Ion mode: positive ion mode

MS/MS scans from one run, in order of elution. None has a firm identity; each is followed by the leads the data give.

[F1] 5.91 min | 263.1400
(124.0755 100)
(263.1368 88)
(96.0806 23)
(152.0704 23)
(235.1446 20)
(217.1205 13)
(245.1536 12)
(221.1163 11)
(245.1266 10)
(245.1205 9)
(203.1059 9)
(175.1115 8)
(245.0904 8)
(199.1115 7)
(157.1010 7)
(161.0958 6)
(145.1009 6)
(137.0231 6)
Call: Neutral losses: CO to 235.1446. By mass alone: 157.1010 C12H13+, 152.0704 C8H10NO2+, 145.1009 C11H13+, 124.0755 C7H10NO+, 96.0806 C6H10N+. Formula: undetermined. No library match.

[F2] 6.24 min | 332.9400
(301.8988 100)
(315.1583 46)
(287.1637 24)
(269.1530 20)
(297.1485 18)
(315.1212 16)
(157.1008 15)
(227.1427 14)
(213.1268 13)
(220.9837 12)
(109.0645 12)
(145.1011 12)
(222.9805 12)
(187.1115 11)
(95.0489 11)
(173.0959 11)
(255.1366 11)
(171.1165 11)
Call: By mass alone: 109.0645 C7H9O+, 95.0489 C6H7O+. Formula: undetermined. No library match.

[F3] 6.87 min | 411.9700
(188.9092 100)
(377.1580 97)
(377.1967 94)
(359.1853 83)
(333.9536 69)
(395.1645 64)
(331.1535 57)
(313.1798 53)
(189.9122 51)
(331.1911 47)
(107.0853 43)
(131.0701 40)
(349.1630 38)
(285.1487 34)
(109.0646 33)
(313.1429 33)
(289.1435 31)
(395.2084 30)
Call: By mass alone: 131.0701 C6H11O3+, 109.0646 C7H9O+, 107.0853 C8H11+. Formula: undetermined. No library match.

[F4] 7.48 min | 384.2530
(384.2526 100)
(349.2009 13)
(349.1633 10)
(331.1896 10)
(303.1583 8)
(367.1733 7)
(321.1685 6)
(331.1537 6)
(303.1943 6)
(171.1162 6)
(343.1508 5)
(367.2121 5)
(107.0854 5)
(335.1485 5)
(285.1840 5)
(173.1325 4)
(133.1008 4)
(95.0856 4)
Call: Ion formula probably C24H34NO3+. Another ion of the same compound would help confirm this. Confidence 0.61.
Peak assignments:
- m/z 384.2526 C24H34NO3+ precursor
- m/z 303.1943 C19H27O3+
- m/z 285.1840 C19H25O2+
- m/z 173.1325 C13H17+
- m/z 171.1162 C13H15+
- m/z 133.1008 C10H13+
- m/z 107.0854 C8H11+
- m/z 95.0856 C7H11+

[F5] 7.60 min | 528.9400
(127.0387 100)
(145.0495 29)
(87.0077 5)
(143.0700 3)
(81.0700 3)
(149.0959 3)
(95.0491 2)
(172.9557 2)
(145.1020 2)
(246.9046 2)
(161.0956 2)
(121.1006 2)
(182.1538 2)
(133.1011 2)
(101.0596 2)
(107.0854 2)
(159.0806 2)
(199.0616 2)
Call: By mass alone: 145.0495 C6H9O4+, 127.0387 C6H7O3+, 87.0077 C3H3O3+. Formula: undetermined. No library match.

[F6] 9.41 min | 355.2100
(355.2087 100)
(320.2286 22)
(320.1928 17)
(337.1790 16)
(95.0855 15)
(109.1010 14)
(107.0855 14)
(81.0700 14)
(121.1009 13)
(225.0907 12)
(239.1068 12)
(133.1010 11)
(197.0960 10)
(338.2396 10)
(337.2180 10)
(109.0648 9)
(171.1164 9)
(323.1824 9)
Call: Neutral losses: CH4O to 323.1824. By mass alone: 171.1164 C13H15+, 133.1010 C10H13+, 109.1010 C8H13+, 109.0648 C7H9O+, 107.0855 C8H11+, 95.0855 C7H11+, 81.0700 C6H9+. Formula: undetermined. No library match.

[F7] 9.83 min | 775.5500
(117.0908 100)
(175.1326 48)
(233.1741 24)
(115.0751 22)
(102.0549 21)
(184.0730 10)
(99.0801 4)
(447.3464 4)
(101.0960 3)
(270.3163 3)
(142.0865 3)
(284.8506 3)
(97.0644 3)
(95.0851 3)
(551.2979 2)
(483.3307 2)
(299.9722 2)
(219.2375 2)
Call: By mass alone: 117.0908 C6H13O2+, 115.0751 C6H11O2+, 102.0549 C4H8NO2+. Formula: undetermined. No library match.

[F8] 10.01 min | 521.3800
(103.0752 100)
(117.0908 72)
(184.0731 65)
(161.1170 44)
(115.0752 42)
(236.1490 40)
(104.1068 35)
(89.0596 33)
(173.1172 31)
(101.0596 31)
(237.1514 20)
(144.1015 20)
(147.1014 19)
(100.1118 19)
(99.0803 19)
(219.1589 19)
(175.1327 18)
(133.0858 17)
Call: By mass alone: 173.1172 C9H17O3+, 161.1170 C8H17O3+, 147.1014 C7H15O3+, 144.1015 C7H14NO2+, 133.0858 C6H13O3+, 117.0908 C6H13O2+, 115.0752 C6H11O2+, 104.1068 C5H14NO+, 103.0752 C5H11O2+, 101.0596 C5H9O2+, 100.1118 C6H14N+, 99.0803 C6H11O+, 89.0596 C4H9O2+. Formula: undetermined. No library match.

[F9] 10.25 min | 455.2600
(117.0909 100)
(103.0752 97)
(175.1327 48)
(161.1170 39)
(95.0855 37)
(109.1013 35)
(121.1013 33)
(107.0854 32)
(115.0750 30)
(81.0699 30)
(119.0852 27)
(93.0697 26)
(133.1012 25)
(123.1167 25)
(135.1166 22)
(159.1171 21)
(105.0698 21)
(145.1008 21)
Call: Likely formula C22H40O8 ([M+Na]+, ion C22H40NaO8+). This scan alone may not settle the call. Confidence 0.89.
Peak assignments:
- m/z 175.1327 C9H19O3+
- m/z 161.1170 C8H17O3+
- m/z 159.1171 C12H15+
- m/z 145.1008 C11H13+
- m/z 135.1166 C10H15+
- m/z 133.1012 C10H13+
- m/z 123.1167 C9H15+
- m/z 119.0852 C9H11+
- m/z 117.0909 C6H13O2+
- m/z 115.0750 C6H11O2+
- m/z 109.1013 C8H13+
- m/z 107.0854 C8H11+
- m/z 105.0698 C8H9+
- m/z 103.0752 C5H11O2+
- m/z 95.0855 C7H11+
- m/z 93.0697 C7H9+
- m/z 81.0699 C6H9+

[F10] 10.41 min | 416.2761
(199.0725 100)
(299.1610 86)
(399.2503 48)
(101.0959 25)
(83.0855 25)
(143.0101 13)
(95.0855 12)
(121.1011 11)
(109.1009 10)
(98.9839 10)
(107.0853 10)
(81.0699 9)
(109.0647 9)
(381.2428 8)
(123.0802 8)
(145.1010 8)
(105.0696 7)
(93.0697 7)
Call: [M+NH4]+ of C18H39O7P; probably Tri(butoxyethyl)phosphate, CCCCOCCOP(=O)(OCCOCCCC)OCCOCCCC or a near isomer. Confidence 0.89.
Chance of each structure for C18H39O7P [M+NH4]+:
- 0.41 Tri(butoxyethyl)phosphate, CCCCOCCOP(=O)(OCCOCCCC)OCCOCCCC
- 0.05 tris[2-(2-methylpropoxy)ethyl] phosphate, CC(C)COCCOP(=O)(OCCOCC(C)C)OCCOCC(C)C
- 0.54 something else
Peak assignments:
- m/z 399.2503 C18H40O7P+
- m/z 299.1610 C12H28O6P+
- m/z 199.0725 C6H16O5P+
- m/z 145.1010 C11H13+
- m/z 143.0101 C2H8O5P+
- m/z 123.0802 C8H11O+
- m/z 109.1009 C8H13+
- m/z 109.0647 C7H9O+
- m/z 107.0853 C8H11+
- m/z 105.0696 C8H9+
- m/z 101.0959 C6H13O+
- m/z 98.9839 H4O4P+
- m/z 95.0855 C7H11+
- m/z 93.0697 C7H9+
- m/z 83.0855 C6H11+
- m/z 81.0699 C6H9+

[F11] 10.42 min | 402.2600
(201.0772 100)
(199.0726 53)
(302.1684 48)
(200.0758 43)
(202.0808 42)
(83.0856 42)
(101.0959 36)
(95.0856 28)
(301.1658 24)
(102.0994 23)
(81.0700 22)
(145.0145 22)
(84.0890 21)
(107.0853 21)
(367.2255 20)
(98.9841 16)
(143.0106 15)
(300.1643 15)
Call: By mass alone: 107.0853 C8H11+, 101.0959 C6H13O+, 95.0856 C7H11+, 83.0856 C6H11+, 81.0700 C6H9+. Formula: undetermined. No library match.

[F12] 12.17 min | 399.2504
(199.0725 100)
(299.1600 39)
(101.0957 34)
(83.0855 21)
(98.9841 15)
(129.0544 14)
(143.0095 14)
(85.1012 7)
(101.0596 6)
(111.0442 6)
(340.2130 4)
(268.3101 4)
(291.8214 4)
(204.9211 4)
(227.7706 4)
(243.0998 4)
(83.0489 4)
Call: [M+H]+ of C18H39O7P, probably Tri(butoxyethyl)phosphate, CCCCOCCOP(=O)(OCCOCCCC)OCCOCCCC. Class: Organic phosphoric acids and derivatives. Confidence 0.88.
Chance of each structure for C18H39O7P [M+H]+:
- 0.88 Tri(butoxyethyl)phosphate, CCCCOCCOP(=O)(OCCOCCCC)OCCOCCCC
- 0.12 something else
Peak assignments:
- m/z 199.0725 C6H16O5P+
- m/z 143.0095 C2H8O5P+
- m/z 129.0544 C6H9O3+
- m/z 111.0442 C6H7O2+
- m/z 101.0957 C6H13O+ (piece *CCOCCCC)
- m/z 101.0596 C5H9O2+
- m/z 98.9841 H4O4P+
- m/z 85.1012 C6H13+
- m/z 83.0855 C6H11+
